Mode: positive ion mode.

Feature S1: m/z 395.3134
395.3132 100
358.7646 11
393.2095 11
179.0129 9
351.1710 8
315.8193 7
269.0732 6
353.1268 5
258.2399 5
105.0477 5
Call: Tentative composition C24H43O4+. A better scan would help confirm this. It comes off at 8.2 min.

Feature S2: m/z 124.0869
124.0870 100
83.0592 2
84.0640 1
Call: Composition C6H10N3+; not identified further. A better scan would help confirm this. It comes off at 8.3 min.

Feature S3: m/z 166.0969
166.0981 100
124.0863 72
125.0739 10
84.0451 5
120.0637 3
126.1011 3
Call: Ion C8H12N3O+, likely [M+H]+ of C8H11N3O; structure open. It comes off at 8.3 min.
Peak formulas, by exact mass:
- 84.0451 = C4H6NO+
- 124.0863 = C6H10N3+
- 166.0981 = precursor

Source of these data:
Source: Homo sapiens
Acquired on: maXis impact HD
This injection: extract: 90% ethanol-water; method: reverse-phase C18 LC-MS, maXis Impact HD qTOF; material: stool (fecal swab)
Study: American Gut Phase 1 - Metabolomics
Accession: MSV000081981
